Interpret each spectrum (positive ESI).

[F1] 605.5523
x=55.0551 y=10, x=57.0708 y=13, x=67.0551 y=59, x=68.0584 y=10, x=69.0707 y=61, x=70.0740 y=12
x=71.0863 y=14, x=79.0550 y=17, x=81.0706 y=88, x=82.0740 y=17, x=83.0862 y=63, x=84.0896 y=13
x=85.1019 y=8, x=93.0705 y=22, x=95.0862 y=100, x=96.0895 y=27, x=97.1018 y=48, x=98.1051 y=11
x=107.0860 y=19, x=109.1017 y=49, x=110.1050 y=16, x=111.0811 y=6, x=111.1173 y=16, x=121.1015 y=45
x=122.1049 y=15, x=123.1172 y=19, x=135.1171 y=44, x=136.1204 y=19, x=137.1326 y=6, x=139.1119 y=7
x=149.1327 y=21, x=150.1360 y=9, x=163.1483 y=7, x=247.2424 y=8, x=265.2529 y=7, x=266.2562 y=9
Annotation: Low-mass fragments fit 95.0862 C7H11+, 83.0862 C6H11+, 81.0706 C6H9+. Elutes at 68.6 min.

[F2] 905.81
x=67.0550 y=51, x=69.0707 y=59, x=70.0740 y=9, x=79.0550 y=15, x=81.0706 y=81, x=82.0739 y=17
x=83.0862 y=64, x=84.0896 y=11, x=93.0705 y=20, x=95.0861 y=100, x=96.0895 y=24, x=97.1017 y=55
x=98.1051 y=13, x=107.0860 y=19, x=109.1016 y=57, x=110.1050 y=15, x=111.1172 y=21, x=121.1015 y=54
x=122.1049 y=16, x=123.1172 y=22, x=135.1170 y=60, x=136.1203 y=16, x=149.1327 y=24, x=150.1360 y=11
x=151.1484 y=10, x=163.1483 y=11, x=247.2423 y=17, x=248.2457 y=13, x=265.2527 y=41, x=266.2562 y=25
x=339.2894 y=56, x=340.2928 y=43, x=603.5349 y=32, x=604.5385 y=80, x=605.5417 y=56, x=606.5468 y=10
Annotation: Low-mass fragments fit 95.0861 C7H11+, 83.0862 C6H11+, 81.0706 C6H9+. Elutes at 68.6 min.

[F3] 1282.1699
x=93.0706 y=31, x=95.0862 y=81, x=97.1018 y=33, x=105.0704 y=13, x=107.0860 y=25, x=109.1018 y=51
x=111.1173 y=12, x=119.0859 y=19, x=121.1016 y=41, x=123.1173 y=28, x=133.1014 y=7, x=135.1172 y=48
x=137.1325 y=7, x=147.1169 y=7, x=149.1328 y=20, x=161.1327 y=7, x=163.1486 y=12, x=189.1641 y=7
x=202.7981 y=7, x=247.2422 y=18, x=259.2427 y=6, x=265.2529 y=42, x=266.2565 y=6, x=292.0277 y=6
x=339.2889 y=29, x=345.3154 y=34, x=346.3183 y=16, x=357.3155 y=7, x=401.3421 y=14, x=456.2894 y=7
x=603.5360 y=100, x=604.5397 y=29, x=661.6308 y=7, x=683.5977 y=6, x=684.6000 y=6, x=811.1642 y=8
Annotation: Low-mass fragments fit 121.1016 C9H13+, 109.1018 C8H13+, 95.0862 C7H11+. Elutes at 68.6 min.

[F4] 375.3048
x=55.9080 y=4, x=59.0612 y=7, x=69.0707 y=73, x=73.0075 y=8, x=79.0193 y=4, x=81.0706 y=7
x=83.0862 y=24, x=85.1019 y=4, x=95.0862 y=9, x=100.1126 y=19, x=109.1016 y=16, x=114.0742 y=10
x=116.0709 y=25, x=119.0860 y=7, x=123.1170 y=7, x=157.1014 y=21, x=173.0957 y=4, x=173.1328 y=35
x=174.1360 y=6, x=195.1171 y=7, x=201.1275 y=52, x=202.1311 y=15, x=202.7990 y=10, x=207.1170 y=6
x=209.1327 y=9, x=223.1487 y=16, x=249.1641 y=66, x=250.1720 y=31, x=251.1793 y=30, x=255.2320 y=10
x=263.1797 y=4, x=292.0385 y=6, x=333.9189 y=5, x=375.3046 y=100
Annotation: Low-mass fragments fit 173.1328 C13H17+, 116.0709 C5H10NO2+, 69.0707 C5H9+. Elutes at 68.6 min.

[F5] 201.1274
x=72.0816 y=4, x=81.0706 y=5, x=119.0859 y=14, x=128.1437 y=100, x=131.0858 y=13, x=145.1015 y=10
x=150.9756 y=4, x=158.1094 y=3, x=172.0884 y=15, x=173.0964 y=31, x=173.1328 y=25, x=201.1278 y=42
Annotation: Low-mass fragments fit 173.1328 C13H17+, 128.1437 C8H18N+, 119.0859 C9H11+. Elutes at 68.7 min.

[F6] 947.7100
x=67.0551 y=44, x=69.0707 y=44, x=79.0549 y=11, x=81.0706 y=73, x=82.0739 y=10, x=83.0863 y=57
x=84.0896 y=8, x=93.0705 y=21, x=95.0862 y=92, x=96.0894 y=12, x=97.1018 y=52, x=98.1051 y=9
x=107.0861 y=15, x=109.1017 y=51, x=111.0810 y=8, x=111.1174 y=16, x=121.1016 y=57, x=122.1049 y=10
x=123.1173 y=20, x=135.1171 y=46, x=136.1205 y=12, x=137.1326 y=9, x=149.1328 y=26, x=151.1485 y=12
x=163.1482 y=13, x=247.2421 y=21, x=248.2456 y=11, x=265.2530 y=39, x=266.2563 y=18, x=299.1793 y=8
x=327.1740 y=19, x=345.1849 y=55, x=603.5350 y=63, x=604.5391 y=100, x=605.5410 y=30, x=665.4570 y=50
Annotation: Low-mass fragments fit 121.1016 C9H13+, 95.0862 C7H11+, 81.0706 C6H9+. Elutes at 68.7 min.

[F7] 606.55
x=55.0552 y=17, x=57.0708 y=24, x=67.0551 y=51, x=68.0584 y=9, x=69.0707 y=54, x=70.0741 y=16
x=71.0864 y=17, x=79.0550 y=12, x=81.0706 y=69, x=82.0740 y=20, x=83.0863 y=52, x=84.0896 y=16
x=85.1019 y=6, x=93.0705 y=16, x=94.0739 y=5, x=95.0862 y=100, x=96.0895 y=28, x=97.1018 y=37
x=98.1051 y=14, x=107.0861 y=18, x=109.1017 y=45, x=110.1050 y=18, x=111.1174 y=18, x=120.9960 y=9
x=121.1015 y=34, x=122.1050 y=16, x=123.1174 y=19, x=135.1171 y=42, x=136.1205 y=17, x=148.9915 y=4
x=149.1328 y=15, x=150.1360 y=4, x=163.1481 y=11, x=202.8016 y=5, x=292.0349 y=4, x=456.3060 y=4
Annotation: Low-mass fragments fit 95.0862 C7H11+, 81.0706 C6H9+, 69.0707 C5H9+. Elutes at 68.7 min.

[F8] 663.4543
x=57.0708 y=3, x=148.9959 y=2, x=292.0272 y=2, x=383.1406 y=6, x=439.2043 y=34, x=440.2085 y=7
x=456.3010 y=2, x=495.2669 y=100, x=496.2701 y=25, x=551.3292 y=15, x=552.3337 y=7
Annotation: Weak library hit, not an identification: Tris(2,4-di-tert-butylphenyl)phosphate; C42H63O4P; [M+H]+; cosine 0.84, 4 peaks. Elutes at 68.8 min.

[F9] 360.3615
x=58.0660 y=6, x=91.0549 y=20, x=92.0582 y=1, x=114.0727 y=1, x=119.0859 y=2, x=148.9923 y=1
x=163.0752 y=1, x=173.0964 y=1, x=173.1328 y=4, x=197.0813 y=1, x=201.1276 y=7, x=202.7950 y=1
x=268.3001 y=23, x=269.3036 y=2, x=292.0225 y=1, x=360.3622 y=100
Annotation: Low-mass fragments fit 119.0859 C9H11+, 91.0549 C7H7+, 58.0660 C3H8N+. Commonly read as 91.0549 (benzyl or tropylium), though other structures fit. Elutes at 68.8 min.

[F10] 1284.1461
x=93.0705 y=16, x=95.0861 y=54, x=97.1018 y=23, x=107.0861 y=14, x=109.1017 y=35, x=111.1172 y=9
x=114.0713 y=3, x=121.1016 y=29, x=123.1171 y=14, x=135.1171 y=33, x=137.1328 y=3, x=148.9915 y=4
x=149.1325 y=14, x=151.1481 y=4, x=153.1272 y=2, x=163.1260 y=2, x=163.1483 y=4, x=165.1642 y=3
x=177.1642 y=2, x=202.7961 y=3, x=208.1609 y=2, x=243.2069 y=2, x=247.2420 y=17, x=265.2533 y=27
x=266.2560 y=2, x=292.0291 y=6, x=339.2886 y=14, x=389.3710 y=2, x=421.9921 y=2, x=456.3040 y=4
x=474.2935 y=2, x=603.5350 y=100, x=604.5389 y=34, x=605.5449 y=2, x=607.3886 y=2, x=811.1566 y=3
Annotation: Low-mass fragments fit 121.1016 C9H13+, 109.1017 C8H13+, 95.0861 C7H11+. Elutes at 69.0 min.

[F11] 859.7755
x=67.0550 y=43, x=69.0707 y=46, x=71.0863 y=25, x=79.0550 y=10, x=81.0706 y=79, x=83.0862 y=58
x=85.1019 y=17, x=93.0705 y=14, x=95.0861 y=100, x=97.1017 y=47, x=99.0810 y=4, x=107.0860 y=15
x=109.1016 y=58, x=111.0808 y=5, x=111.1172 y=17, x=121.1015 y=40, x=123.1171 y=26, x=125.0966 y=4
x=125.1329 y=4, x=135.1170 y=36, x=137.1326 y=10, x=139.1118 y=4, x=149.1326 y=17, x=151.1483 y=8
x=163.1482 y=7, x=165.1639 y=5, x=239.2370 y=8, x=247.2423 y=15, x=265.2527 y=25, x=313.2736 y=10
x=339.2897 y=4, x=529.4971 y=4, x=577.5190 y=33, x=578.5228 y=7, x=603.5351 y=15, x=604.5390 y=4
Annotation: Low-mass fragments fit 109.1016 C8H13+, 95.0861 C7H11+, 81.0706 C6H9+. Elutes at 69.0 min.

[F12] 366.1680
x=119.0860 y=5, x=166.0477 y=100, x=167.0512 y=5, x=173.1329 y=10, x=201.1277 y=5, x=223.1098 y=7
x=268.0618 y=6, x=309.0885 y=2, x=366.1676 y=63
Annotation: Low-mass fragments fit 173.1329 C13H17+, 119.0860 C9H11+. Elutes at 69.1 min.

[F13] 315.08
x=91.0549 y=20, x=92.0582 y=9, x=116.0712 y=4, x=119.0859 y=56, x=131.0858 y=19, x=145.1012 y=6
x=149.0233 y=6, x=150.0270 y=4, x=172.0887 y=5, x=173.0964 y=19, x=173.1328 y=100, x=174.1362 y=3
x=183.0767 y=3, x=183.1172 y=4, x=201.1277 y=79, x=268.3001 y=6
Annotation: Low-mass fragments fit 131.0858 C10H11+, 119.0859 C9H11+, 91.0549 C7H7+. Commonly read as 91.0549 (benzyl or tropylium), though other structures fit. Elutes at 69.1 min.

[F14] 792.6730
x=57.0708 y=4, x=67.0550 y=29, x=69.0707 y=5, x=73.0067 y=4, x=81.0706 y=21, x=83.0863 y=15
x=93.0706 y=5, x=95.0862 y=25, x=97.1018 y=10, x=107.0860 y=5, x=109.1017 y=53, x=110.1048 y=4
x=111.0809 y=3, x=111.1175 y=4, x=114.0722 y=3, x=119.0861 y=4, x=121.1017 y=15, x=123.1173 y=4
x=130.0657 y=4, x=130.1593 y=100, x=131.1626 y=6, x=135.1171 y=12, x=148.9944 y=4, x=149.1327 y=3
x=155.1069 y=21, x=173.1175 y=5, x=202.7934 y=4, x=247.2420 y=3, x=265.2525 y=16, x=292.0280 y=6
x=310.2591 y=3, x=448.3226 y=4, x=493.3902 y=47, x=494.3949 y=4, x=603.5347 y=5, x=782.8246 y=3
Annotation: Low-mass fragments fit 130.1593 C8H20N+, 109.1017 C8H13+, 67.0550 C5H7+. Elutes at 69.1 min.

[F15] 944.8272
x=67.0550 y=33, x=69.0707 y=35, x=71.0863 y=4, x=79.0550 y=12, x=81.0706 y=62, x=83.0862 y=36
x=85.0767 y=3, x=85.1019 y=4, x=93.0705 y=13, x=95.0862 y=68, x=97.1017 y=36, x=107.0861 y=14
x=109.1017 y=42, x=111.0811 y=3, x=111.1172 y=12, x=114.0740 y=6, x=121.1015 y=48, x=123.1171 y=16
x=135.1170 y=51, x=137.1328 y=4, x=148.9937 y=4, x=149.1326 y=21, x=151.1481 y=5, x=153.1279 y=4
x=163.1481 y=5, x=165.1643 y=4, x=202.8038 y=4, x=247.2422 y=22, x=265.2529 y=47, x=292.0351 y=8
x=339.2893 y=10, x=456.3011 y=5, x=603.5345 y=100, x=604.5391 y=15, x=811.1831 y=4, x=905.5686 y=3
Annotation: Low-mass fragments fit 121.1015 C9H13+, 95.0862 C7H11+, 81.0706 C6H9+. Elutes at 69.1 min.

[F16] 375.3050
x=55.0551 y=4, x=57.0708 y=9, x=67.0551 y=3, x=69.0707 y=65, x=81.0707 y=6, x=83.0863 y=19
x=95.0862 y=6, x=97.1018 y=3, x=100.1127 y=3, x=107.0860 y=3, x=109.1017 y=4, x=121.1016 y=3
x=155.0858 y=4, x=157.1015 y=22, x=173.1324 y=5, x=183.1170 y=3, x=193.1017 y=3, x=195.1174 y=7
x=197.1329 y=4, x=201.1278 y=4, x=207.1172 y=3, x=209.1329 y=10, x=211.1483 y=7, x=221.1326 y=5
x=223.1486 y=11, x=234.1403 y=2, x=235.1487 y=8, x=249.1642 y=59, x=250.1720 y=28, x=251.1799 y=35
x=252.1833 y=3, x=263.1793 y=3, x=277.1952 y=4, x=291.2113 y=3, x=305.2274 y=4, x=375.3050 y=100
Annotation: Low-mass fragments fit 157.1015 C12H13+, 83.0863 C6H11+, 69.0707 C5H9+. Elutes at 69.1 min.

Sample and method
Organism or sample type: Aspergillus aculeatus
MS platform: Q Exactive
Title: FAC-MS A terreus
Keywords: FAC-MS
Accession: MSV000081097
